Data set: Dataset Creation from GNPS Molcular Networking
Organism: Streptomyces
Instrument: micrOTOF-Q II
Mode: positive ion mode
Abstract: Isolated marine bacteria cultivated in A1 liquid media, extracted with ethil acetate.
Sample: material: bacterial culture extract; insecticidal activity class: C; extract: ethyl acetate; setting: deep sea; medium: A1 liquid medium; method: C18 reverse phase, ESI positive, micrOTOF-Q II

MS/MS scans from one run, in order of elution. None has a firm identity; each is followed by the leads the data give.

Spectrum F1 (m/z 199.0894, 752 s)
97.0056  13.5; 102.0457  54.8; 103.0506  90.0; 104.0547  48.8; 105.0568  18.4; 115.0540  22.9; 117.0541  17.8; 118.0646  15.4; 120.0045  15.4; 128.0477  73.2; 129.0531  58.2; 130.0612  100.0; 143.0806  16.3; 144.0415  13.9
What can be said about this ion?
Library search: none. Formula: undetermined.

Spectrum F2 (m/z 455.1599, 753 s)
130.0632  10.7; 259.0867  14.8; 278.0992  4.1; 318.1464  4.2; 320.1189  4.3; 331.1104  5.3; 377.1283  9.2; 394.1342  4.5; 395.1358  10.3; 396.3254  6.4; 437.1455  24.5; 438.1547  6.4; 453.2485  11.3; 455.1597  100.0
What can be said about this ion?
Best ion formula, uncertain: C27H23N2O5+. (p = 0.58).
Peak assignments: 455.1597: C27H23N2O5+ (precursor); 438.1547: C27H22N2O4+•; 437.1455: C27H21N2O4+ (H2O lost); 395.1358: C25H19N2O3+ (C2H4O2 lost); 377.1283: C25H17N2O2+ (C2H6O3 lost); 331.1104: C25H15O+ (C2H8N2O4 lost); 320.1189: C24H16O+•; 318.1464: C21H20NO2+ (C6H3NO3 lost); 278.0992: C14H16NO5+ (C13H7N lost); 259.0867: C17H11N2O+ (C10H12O4 lost)

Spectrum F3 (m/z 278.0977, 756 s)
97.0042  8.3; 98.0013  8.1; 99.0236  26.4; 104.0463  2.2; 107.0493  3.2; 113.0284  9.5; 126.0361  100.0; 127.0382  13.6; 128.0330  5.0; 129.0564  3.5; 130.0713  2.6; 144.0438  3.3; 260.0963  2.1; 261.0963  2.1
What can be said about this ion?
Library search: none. Candidate ion formulas, none certain: C11H21NO3PS+, score 0.13.

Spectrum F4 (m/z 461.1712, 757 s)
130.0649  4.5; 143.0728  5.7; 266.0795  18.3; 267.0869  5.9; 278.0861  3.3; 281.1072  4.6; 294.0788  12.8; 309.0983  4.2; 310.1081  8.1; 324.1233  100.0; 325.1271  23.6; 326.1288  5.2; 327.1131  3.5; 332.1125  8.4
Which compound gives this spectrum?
Best ion formula, uncertain: C26H25N2O6+. (p = 0.58).
Peak assignments: 332.1125: C17H18NO6+ (C9H7N lost); 324.1233: C19H18NO4+ (C7H7NO2 lost); 281.1072: C20H13N2+ (C6H12O6 lost); 267.0869: C13H15O6+ (C13H10N2 lost); 266.0795: C16H12NO3+ (C10H13NO3 lost); 130.0649: C9H8N+

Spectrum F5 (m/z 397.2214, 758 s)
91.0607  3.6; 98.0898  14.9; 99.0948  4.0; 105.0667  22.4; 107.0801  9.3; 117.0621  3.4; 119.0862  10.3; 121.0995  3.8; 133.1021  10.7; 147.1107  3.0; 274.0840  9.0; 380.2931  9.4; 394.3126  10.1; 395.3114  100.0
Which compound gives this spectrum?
Best ion formula, uncertain: C21H33O7+. Some main peaks are unassigned, so the spectrum may be mixed.

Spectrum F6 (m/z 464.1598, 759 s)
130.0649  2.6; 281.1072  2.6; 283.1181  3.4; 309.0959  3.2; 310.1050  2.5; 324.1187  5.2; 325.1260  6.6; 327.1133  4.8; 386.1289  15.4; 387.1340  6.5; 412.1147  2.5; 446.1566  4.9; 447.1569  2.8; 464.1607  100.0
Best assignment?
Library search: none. Formula: undetermined. Small ions: 130.0649 C9H8N+. Often a marker: 130.0649 (indole methylene); isomers are possible.

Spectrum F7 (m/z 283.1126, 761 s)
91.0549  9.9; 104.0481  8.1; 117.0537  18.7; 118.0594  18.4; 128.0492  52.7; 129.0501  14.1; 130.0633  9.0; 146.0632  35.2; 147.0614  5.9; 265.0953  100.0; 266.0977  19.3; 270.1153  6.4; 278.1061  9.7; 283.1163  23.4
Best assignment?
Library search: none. Formula: undetermined. Small ions: 117.0537 C5H9O3+, 91.0549 C7H7+.

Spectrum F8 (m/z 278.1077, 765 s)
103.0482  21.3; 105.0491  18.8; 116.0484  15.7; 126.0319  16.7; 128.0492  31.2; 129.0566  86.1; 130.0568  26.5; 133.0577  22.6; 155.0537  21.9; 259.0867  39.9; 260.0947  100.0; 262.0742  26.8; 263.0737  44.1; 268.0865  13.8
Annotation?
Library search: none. Formula: undetermined. Losses from the precursor: H2O to 260.0947.

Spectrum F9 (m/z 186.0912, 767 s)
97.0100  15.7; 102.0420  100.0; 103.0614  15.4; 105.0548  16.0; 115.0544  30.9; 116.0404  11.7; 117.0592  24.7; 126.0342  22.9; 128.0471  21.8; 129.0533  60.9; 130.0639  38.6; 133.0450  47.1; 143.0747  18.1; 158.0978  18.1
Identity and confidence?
Best ion formula, uncertain: C12H12NO+. The call may need more than this one scan. Some main peaks are unassigned, so the spectrum may be mixed.

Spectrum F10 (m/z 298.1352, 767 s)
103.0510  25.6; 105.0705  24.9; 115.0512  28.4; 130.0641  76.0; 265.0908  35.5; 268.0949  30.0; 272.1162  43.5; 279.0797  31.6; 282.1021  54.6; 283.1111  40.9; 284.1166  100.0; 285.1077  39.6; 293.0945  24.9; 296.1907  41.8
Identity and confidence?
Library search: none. Formula: undetermined. Small ions: 130.0641 C9H8N+, 105.0705 C8H9+. Often a marker: 130.0641 (indole methylene); isomers are possible.

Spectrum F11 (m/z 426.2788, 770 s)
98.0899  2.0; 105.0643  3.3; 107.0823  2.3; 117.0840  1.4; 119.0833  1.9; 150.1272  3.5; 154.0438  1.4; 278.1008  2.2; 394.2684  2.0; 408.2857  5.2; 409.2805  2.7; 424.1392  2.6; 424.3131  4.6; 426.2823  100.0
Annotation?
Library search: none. Formula: undetermined. Small ions: 150.1272 C10H16N+, 105.0643 C3H9N2O2+.

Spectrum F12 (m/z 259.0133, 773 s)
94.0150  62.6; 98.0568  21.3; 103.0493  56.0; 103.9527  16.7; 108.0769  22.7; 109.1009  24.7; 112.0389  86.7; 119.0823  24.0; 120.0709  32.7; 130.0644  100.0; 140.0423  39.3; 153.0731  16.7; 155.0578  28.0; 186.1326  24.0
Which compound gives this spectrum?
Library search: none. Formula: undetermined. Small ions: 112.0389 C5H6NO2+.

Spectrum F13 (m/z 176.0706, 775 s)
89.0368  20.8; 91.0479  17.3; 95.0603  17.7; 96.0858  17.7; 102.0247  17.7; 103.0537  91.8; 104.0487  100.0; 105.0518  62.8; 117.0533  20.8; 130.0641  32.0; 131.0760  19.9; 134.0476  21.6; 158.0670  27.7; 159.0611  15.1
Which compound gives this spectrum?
Likely formula C10H9NO2 ([M+H]+, ion C10H10NO2+). Some main peaks are unassigned, so the spectrum may be mixed.

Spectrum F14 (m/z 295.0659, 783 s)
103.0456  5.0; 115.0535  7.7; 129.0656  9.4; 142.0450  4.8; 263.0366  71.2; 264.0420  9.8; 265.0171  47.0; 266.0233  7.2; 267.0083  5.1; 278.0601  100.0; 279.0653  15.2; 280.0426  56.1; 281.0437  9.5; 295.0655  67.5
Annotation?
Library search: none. Candidate ion formulas, none certain: C10H15O10+, score 0.61. Top candidate: [M+H]+ of C10H14O10. If C10H15O10+: main product ions: 265.0171 C8H9O10+, 263.0366 C9H11O9+, 115.0535 C9H7+.

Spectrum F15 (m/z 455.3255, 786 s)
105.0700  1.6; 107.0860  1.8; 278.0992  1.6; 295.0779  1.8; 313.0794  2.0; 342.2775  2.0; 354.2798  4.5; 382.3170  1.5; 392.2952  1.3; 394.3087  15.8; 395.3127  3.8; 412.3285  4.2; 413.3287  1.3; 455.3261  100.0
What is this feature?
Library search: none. Formula: undetermined. Small ions: 107.0860 C8H11+, 105.0700 C8H9+.
